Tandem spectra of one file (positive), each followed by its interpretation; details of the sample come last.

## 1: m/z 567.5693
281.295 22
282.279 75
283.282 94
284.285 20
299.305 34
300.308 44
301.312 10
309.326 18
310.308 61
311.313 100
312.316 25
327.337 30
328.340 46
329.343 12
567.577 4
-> Composition C36H73N2O2+; not identified further. What was isolated is the M+2 isotope of that ion. Retention 60.4 min.

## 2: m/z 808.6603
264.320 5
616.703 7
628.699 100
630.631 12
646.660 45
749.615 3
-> Composition C48H90NO8+; not identified further. A better scan would help confirm this. Much of the strong signal is not assigned to this ion. Retention 60.5 min.

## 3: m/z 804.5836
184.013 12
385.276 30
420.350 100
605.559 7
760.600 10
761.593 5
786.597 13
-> Composition C47H83NO7P+; not identified further. Likely class: Glycerophospholipids. A better scan would help confirm this. Retention 60.5 min.
Peak formulas, by exact mass: m/z 385.276 C28H35N+•; m/z 760.600 C46H83NO5P+ (CO2 lost)

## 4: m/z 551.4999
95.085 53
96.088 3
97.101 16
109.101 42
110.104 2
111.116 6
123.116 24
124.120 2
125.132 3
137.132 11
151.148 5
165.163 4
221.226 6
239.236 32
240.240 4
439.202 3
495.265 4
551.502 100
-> Composition C35H67O4+; not identified further. Likely class: Glycerolipids. Retention 61.1 min.
Peak formulas, by exact mass: m/z 95.085 C7H11+; m/z 97.101 C7H13+; m/z 109.101 C8H13+; m/z 111.116 C8H15+; m/z 123.116 C9H15+; m/z 125.132 C9H17+; m/z 137.132 C10H17+; m/z 151.148 C11H19+; m/z 165.163 C12H21+; m/z 221.226 C16H29+; m/z 239.236 C16H31O+; m/z 551.502 C35H67O4+ (precursor)

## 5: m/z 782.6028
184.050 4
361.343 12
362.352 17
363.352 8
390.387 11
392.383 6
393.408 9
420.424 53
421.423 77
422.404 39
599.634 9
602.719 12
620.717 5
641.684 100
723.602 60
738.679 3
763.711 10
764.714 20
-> Best ion formula, uncertain: C45H85NO7P+. A better scan would help confirm this. Much of the strong signal is not assigned to this ion. Retention 61.1 min.

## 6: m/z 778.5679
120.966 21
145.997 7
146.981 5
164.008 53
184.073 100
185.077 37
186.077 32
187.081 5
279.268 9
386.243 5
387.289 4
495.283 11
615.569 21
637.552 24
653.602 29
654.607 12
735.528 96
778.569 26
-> Best ion formula, uncertain: C43H82NNaO7P+. Likely class: Glycerophospholipids. Retention 61.3 min.
Peak formulas, by exact mass: m/z 145.997 C2H6NNaO3P+; m/z 146.981 C2H5NaO4P+; m/z 164.008 C2H8NNaO4P+; m/z 279.268 C19H35O+; m/z 495.283 C25H45NaO6P+; m/z 735.528 C41H77NaO7P+ (C2H5N lost); m/z 778.569 C43H82NNaO7P+ (precursor)

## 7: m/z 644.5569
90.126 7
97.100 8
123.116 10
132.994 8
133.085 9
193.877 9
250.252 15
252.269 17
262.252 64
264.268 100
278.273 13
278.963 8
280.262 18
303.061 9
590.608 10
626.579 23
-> Best ion formula, uncertain: C41H74NO4+. Another ion of the same compound would help confirm this. Retention 61.3 min.
Peak formulas, by exact mass: m/z 97.100 C7H13+; m/z 123.116 C9H15+; m/z 250.252 C17H32N+; m/z 262.252 C18H32N+; m/z 264.268 C18H34N+; m/z 280.262 C18H34NO+

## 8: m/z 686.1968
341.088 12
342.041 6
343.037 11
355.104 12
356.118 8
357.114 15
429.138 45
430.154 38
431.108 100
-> Likely siloxane background ion. A better scan would help confirm this. Retention 61.3 min.

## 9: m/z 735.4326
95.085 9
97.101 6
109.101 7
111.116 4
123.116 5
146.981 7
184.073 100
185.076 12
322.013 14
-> By mass alone: 123.116 C9H15+, 109.101 C8H13+, 97.101 C7H13+, 95.085 C7H11+. No confident formula. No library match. Retention 61.3 min.

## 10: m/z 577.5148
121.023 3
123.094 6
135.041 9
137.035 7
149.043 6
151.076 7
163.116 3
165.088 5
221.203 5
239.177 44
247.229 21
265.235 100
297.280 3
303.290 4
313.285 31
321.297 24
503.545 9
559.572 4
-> Best ion formula, uncertain: C37H69O4+. A better scan would help confirm this. Retention 61.4 min.

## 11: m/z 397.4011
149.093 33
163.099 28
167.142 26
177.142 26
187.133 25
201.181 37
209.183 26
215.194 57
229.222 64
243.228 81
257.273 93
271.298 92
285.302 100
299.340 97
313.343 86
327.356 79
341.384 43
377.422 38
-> Best ion formula, uncertain: C26H53O2+. Much of the strong signal is not assigned to this ion. Retention 61.4 min.

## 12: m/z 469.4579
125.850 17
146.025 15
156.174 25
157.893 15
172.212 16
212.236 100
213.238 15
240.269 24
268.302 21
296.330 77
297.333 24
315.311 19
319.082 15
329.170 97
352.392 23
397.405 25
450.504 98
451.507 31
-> Best ion formula, uncertain: C30H61O3+. A better scan would help confirm this. Retention 61.4 min.

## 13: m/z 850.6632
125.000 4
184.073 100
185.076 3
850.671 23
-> C50H93NO7P+; most likely C50H92NO7P as [M+H]+. No structure assigned. Retention 61.5 min.
Peak formulas, by exact mass: m/z 125.000 C2H6O4P+; m/z 184.073 C5H15NO4P+; m/z 850.671 C50H93NO7P+ (precursor)

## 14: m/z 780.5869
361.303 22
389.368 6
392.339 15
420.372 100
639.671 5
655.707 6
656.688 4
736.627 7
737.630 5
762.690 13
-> Composition C45H83NO7P+; not identified further. Likely class: Glycerophospholipids. A better scan would help confirm this. Retention 61.7 min.

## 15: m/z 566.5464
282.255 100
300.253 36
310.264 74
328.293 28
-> C36H72NO3+; most likely C36H71NO3 as [M+H]+. No structure assigned. Likely class: Fatty Acyls. A better scan would help confirm this. Retention 61.8 min.
Peak formulas, by exact mass: m/z 300.253 C17H34NO3+

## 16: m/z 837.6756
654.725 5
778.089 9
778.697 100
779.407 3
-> Composition C47H95N2NaO6P+; not identified further. A better scan would help confirm this. Retention 61.9 min.

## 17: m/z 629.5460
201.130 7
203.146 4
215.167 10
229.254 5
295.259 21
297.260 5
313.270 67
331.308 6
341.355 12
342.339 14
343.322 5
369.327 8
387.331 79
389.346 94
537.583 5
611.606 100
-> Composition C41H73O4+; not identified further. A better scan would help confirm this. Much of the strong signal is not assigned to this ion. Retention 62.0 min.

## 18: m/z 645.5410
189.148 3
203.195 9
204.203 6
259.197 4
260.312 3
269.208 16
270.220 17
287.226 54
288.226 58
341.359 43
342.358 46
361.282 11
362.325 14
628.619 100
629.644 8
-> Best ion formula, uncertain: C41H73O5+. A better scan would help confirm this. Much of the strong signal is not assigned to this ion. Retention 62.0 min.

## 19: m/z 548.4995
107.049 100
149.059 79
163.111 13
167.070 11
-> Likely Irganox 1076, CCCCCCCCCCCCCCCCCCOC(=O)CCc1cc(C(C)(C)C)c(O)c(C(C)(C)C)c1 or a close isomer (C35H62O3, [M+NH4]+). Likely class: Fatty Acyls. Retention 62.3 min.
Structure candidates for C35H62O3 [M+NH4]+, most likely first: Irganox 1076, CCCCCCCCCCCCCCCCCCOC(=O)CCc1cc(C(C)(C)C)c(O)c(C(C)(C)C)c1 82%; none of these 18%
Peak formulas, by exact mass: m/z 107.049 C7H7O+; m/z 149.059 C9H9O2+; m/z 163.111 C11H15O+; m/z 167.070 C9H11O3+

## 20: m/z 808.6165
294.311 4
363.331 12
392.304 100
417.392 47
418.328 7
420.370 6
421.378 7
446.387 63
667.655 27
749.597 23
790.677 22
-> Composition C47H87NO7P+; not identified further. Likely class: Glycerophospholipids. A better scan would help confirm this. Retention 62.3 min.
Peak formulas, by exact mass: m/z 417.392 C25H53O4+; m/z 421.378 C24H54O3P+

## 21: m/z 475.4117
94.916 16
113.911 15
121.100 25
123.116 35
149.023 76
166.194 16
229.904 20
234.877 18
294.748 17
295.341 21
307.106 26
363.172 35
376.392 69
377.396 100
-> Best ion formula, uncertain: C31H55O3+. A better scan would help confirm this. Retention 62.4 min.

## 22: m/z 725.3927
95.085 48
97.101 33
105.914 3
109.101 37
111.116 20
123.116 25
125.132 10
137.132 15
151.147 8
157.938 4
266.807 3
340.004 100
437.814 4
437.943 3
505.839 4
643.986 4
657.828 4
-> By mass alone: 137.132 C10H17+, 125.132 C9H17+, 123.116 C9H15+, 111.116 C8H15+, 109.101 C8H13+, 97.101 C7H13+, 95.085 C7H11+. No confident formula. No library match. Retention 62.4 min.

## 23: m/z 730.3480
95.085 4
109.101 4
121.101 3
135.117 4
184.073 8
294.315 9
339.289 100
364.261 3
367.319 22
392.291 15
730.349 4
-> Formula candidates: C49H48NO5+ (97% of fragment height). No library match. Retention 62.5 min.

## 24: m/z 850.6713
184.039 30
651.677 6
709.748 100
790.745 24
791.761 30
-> Best ion formula, uncertain: C48H93NNaO9+. Another ion of the same compound would help confirm this. Retention 62.7 min.

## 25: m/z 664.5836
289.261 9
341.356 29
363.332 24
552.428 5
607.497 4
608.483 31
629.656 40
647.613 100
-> Best ion formula, uncertain: C41H78NO5+. Much of the strong signal is not assigned to this ion. Retention 62.8 min.

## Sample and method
Organism: Homo sapiens
Acquired on: LTQ Orbitrap Velos
Material: Calu-3 2B4 cells
Time: 3 hours
Method: lipidomics, positive mode
Treatment: MERS-CoV delta35 mutant infection
Title: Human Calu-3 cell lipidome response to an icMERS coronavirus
